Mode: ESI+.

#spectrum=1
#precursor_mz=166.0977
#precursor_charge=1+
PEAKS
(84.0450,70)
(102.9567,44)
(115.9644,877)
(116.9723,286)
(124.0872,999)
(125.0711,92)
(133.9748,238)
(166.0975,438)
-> Composition C8H12N3O+; not identified further. A better scan would help confirm this. tR 6.7 min.

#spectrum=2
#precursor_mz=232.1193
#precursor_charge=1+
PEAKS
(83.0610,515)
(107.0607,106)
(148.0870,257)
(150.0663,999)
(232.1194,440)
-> Tentative composition C11H14N5O+. This spectrum alone may not be enough to confirm it. tR 7.7 min.
Peak assignments: m/z 83.0610 C4H7N2+ | m/z 107.0607 C6H7N2+ | m/z 148.0870 C8H10N3+ | m/z 150.0663 C7H8N3O+ | m/z 232.1194 C11H14N5O+ (precursor)

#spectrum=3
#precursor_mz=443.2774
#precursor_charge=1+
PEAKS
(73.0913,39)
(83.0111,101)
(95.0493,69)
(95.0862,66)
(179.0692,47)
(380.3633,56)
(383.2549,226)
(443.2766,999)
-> Tentative composition C25H40NaO5+. tR 6.8 min.

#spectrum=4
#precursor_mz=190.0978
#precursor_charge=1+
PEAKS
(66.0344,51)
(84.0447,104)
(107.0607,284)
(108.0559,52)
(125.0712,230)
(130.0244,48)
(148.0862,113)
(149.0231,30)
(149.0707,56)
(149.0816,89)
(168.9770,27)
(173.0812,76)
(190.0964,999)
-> Small ions: 108.0559 C5H6N3+, 107.0607 C6H7N2+, 84.0447 C4H6NO+, 66.0344 C4H4N+. Often a marker: 84.0447 (glutamate or glutamine fragment); isomers are possible. tR 7.5 min.

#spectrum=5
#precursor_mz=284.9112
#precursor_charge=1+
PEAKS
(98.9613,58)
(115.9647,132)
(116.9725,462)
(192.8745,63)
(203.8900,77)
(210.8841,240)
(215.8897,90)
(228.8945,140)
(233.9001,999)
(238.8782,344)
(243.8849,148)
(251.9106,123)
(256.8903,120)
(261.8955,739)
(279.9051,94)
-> Likely inorganic or metal-containing ion. tR 7.1 min.

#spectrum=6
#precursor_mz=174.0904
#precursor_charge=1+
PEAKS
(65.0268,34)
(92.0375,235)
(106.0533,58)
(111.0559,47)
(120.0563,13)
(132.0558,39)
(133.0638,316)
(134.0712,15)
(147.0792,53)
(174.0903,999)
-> Mass differences fit HCN to 147.0792. Small ions: 132.0558 C7H6N3+. tR 8.0 min.

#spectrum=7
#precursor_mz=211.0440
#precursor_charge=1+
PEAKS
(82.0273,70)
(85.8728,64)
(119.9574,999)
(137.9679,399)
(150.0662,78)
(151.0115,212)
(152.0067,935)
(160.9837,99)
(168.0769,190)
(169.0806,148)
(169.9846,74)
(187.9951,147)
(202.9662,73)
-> Unknown. tR 6.7 min.

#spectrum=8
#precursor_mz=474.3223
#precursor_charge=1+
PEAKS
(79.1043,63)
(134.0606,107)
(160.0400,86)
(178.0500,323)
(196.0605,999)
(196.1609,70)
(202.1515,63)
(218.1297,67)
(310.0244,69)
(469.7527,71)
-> Tentative formulas, best first: C28H44NO5+, score 0.48. tR 6.7 min.

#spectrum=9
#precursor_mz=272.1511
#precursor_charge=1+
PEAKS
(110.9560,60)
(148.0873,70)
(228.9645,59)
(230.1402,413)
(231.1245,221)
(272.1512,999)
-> Tentative composition C14H18N5O+. A better scan would help confirm this. tR 7.2 min.
Peak assignments: m/z 148.0873 C8H10N3+ | m/z 230.1402 C12H16N5+ | m/z 231.1245 C12H15N4O+ | m/z 272.1512 C14H18N5O+ (precursor)

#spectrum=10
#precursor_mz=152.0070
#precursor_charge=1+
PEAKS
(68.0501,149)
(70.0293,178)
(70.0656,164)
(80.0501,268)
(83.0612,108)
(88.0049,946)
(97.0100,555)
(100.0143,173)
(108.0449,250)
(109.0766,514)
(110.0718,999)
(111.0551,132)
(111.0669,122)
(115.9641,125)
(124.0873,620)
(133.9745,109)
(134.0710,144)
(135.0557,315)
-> No annotation. tR 7.2 min.

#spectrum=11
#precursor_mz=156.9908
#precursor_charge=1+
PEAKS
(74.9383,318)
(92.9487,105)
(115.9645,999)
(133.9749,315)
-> Likely inorganic or metal-containing ion. tR 6.6 min.

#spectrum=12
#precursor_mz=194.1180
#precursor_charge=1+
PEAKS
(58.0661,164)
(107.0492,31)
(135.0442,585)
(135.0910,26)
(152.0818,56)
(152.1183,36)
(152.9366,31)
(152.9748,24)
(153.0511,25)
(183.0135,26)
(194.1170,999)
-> Ion C11H16NO2+, likely [M+H]+ of C11H15NO2; structure open. A better scan would help confirm this. tR 6.9 min.
Candidates for C11H15NO2 [M+H]+, with the chance of each: 1,3-Benzodioxolylbutanamine, CCC(N)Cc1ccc2c(c1)OCO2: 0.09 | 3-[[ethyl(methyl)amino]methyl]benzoic acid, CCN(C)Cc1cccc(C(=O)O)c1: 0.03 | other: 0.88
Peak assignments: m/z 58.0661 C3H8N+ | m/z 107.0492 C7H7O+ | m/z 135.0442 C8H7O2+ | m/z 194.1170 C11H16NO2+ (precursor)

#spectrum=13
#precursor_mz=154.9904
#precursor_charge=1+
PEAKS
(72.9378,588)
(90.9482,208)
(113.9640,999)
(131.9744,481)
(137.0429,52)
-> Likely inorganic or metal-containing ion. tR 7.1 min.

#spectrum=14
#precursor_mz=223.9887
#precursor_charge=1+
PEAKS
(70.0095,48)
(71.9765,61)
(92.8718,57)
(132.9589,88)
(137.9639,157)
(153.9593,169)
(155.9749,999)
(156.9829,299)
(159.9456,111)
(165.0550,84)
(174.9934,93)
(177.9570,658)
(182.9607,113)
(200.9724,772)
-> Likely inorganic or metal-containing ion. tR 7.1 min.

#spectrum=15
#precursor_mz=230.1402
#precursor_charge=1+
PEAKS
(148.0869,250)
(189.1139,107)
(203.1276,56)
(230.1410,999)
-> Tentative composition C12H16N5+. tR 8.0 min.
Peak assignments: m/z 148.0869 C8H10N3+ | m/z 189.1139 C10H13N4+ | m/z 230.1410 C12H16N5+ (precursor)

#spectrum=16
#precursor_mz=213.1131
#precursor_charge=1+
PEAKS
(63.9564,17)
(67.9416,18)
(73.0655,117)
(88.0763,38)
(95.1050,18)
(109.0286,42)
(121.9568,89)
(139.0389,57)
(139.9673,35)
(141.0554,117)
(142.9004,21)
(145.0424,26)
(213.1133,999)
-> Tentative composition C11H17O4+. tR 6.6 min.
Peak assignments: m/z 73.0655 C4H9O+ | m/z 109.0286 C6H5O2+ | m/z 139.0389 C7H7O3+ | m/z 141.0554 C7H9O3+ | m/z 213.1133 C11H17O4+ (precursor)

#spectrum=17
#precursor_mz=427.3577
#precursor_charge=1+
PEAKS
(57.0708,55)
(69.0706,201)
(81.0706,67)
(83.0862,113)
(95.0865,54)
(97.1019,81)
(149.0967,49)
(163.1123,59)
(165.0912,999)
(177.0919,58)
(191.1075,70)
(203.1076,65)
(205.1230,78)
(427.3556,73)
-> Ion C29H47O2+, likely [M+H]+ of C29H46O2; structure open. Class: Prenol lipids. tR 6.8 min.
Candidates for C29H46O2 [M+H]+, with the chance of each: CC(C)=CCCC(C)=CCCC(C)CCCC1(C)CCc2c(C)c(O)c(C)c(C)c2O1: 0.49 | other: 0.51
Peak assignments: m/z 57.0708 C4H9+ | m/z 69.0706 C5H9+ | m/z 81.0706 C6H9+ | m/z 83.0862 C6H11+ | m/z 95.0865 C7H11+ | m/z 97.1019 C7H13+ | m/z 149.0967 C10H13O+ | m/z 163.1123 C11H15O+ | m/z 165.0912 C10H13O2+ | m/z 177.0919 C11H13O2+ | m/z 191.1075 C12H15O2+ | m/z 203.1076 C13H15O2+ | m/z 205.1230 C13H17O2+ | m/z 427.3556 C29H47O2+ (precursor)

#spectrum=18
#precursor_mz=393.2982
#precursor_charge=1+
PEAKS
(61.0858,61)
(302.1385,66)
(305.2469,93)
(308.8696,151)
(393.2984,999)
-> Tentative composition C22H42NaO4+. A better scan would help confirm this. tR 6.9 min.

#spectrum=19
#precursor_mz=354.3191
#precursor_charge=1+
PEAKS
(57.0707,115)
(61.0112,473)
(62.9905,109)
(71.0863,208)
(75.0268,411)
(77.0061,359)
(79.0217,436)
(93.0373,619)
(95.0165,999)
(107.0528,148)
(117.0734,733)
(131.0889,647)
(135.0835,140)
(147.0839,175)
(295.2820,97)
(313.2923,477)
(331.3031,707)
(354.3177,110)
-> Unassigned. tR 6.8 min.

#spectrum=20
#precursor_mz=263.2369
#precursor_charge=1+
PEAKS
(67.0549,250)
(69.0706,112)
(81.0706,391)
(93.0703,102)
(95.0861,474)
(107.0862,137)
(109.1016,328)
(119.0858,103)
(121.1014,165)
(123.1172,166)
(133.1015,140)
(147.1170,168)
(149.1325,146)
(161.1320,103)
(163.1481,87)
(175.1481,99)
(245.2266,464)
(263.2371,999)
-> Composition C18H31O+; not identified further. Class: Fatty Acyls. tR 6.6 min.
Peak assignments: m/z 67.0549 C5H7+ | m/z 69.0706 C5H9+ | m/z 81.0706 C6H9+ | m/z 93.0703 C7H9+ | m/z 95.0861 C7H11+ | m/z 107.0862 C8H11+ | m/z 109.1016 C8H13+ | m/z 119.0858 C9H11+ | m/z 121.1014 C9H13+ | m/z 123.1172 C9H15+ | m/z 133.1015 C10H13+ | m/z 147.1170 C11H15+ | m/z 149.1325 C11H17+ | m/z 161.1320 C12H17+ | m/z 163.1481 C12H19+ | m/z 175.1481 C13H19+ | m/z 245.2266 C18H29+ | m/z 263.2371 C18H31O+ (precursor)

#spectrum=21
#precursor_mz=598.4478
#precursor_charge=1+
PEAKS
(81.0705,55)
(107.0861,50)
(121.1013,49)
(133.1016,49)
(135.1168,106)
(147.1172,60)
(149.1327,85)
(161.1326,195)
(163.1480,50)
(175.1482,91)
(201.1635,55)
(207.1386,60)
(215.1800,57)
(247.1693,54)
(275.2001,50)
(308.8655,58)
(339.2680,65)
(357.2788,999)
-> Ion C37H60NO5+, likely [M+NH4]+ of C37H56O5; structure open. tR 7.0 min.
Peak assignments: m/z 81.0705 C6H9+ | m/z 107.0861 C8H11+ | m/z 121.1013 C9H13+ | m/z 133.1016 C10H13+ | m/z 135.1168 C10H15+ | m/z 147.1172 C11H15+ | m/z 149.1327 C11H17+ | m/z 161.1326 C12H17+ | m/z 163.1480 C12H19+ | m/z 175.1482 C13H19+ | m/z 201.1635 C15H21+ | m/z 207.1386 C13H19O2+ | m/z 215.1800 C16H23+ | m/z 247.1693 C16H23O2+ | m/z 339.2680 C24H35O+ | m/z 357.2788 C24H37O2+

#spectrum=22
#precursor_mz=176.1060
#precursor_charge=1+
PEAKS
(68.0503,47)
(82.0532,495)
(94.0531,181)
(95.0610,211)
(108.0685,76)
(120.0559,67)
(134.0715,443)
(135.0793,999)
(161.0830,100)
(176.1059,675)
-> Small ions: 161.0830 C8H9N4+, 134.0715 C7H8N3+, 120.0559 C6H6N3+. tR 8.2 min.

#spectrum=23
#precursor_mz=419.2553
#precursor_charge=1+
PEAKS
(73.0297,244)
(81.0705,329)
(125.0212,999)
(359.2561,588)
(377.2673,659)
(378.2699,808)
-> Composition C26H36NaO3+; not identified further. This ion alone may not settle the call. tR 6.5 min.

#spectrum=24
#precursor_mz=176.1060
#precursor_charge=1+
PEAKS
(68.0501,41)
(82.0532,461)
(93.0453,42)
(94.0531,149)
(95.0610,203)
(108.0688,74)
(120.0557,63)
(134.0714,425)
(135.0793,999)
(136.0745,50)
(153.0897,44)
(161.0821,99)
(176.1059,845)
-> Small ions: 161.0821 C8H9N4+, 134.0714 C7H8N3+, 120.0557 C6H6N3+. tR 7.9 min.

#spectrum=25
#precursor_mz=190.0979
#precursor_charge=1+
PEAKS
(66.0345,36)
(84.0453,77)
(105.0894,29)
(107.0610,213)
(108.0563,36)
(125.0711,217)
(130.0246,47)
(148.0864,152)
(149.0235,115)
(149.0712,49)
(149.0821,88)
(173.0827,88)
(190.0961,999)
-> Mass differences fit C2H2O to 148.0864. Small ions: 149.0821 C7H9N4+, 108.0563 C5H6N3+, 107.0610 C6H7N2+. tR 7.0 min.

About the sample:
Sample origin: Homo sapiens
Acquired on: Q Exactive
Time: visit T1
Treatment: anti-inflammatory diet
Material: feces
Clinical group: rheumatoid arthritis
Method: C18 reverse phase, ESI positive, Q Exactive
Extract: methanol-water (1:1)
Project: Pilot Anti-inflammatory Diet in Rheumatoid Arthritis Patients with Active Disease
